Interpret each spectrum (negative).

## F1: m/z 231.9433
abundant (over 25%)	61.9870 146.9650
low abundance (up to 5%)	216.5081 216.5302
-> Reads as salt cluster ion (N3O9Na2-). This scan alone may not settle the call. (p = 0.95). Observed at 729 s. CE 30.

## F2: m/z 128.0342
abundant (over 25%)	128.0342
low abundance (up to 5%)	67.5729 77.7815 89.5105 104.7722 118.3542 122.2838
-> Ion formula probably C5H6NO3-. This scan alone may not settle the call. Observed at 730 s. CE 30.

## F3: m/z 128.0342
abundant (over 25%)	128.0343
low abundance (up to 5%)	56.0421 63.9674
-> Ion formula probably C5H6NO3-. This scan alone may not settle the call. Observed at 733 s. CE 30.

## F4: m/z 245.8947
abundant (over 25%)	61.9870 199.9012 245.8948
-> Likely inorganic or metal-containing ion. (p = 0.65). Observed at 736 s. CE 30.

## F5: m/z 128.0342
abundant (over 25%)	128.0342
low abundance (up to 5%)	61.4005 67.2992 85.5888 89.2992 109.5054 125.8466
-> Ion formula probably C5H6NO3-. This scan alone may not settle the call. Observed at 737 s. CE 30.

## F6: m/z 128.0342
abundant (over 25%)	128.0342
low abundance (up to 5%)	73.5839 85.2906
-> Ion formula probably C5H6NO3-. This scan alone may not settle the call. Observed at 740 s. CE 30.

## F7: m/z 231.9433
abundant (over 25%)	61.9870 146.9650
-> Reads as salt cluster ion (N3O9Na2-). (p = 0.97). Observed at 753 s. CE 30.

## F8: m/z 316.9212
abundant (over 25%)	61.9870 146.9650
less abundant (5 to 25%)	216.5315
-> Reads as salt cluster ion (N4O12Na3-). This scan alone may not settle the call. (p = 0.90). Observed at 766 s. CE 30.

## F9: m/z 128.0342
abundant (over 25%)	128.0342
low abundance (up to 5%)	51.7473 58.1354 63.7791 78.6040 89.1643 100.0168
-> Ion formula probably C5H6NO3-. This scan alone may not settle the call. Observed at 767 s. CE 30.

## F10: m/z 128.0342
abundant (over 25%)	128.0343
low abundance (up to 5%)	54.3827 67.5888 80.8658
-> Ion formula probably C5H6NO3-. This scan alone may not settle the call. Observed at 770 s. CE 30.

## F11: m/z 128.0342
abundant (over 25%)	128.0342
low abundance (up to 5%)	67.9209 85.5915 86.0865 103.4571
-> Ion formula probably C5H6NO3-. This scan alone may not settle the call. Observed at 774 s. CE 30.

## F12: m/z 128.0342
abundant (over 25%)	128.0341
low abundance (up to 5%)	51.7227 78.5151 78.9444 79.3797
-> The ion is C5H6NO3-. This scan alone may not settle the call. Observed at 781 s. CE 30.

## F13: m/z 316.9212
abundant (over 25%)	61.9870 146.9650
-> Reads as salt cluster ion (N4O12Na3-). (p = 0.89). Observed at 784 s. CE 30.

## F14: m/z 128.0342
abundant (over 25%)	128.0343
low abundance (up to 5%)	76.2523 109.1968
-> The ion is C5H6NO3-. This scan alone may not settle the call. Observed at 784 s. CE 30.

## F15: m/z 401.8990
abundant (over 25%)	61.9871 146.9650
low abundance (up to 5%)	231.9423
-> Reads as salt cluster ion (N5O15Na4-). (p = 0.97). Observed at 786 s. CE 30.

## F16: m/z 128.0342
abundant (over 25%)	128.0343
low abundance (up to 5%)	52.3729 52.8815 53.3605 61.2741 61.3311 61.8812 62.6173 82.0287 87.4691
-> The ion is C5H6NO3-. This scan alone may not settle the call. Observed at 787 s. CE 30.

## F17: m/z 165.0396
abundant (over 25%)	61.9871 75.0075 [C2H3O3- loss of C3H6O3] 87.0077 [C3H3O3- loss of C2H6O3] 105.0180 [C3H5O4- loss of C2H4O2] 150.0309 165.0396 [C5H9O6- precursor]
less abundant (5 to 25%)	78.9573 96.9686 121.0282 129.0183 [C5H5O4- loss of 2 H2O] 136.9311 147.0291 [C5H7O5- loss of H2O]
-> Ion formula probably C5H9O6-. The call may need more than this one scan. (p = 0.51). Observed at 791 s. CE 30.

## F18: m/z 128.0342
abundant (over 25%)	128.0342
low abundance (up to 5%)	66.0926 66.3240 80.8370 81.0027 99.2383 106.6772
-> The ion is C5H6NO3-. This scan alone may not settle the call. Observed at 791 s. CE 30.

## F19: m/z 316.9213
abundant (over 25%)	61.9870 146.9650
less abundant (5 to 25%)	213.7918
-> Reads as salt cluster ion (N4O12Na3-). (p = 0.86). Observed at 791 s. CE 30.

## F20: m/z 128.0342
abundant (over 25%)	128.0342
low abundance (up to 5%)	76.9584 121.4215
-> Ion formula probably C5H6NO3-. This scan alone may not settle the call. Observed at 794 s. CE 30.

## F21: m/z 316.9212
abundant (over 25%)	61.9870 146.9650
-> Reads as salt cluster ion (N4O12Na3-). (p = 0.87). Observed at 794 s. CE 30.

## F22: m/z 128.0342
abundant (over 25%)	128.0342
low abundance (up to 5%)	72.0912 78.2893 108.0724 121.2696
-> Ion formula probably C5H6NO3-. This scan alone may not settle the call. Observed at 797 s. CE 30.

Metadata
Organism: Arabidopsis thaliana
MS platform: Thermo Q Exactive HF hybrid Orbitrap
Material: plant tissue
Method: HILIC amide, negative mode
Data set: Arabidopsis Nit1 knockout metabolomics
Repository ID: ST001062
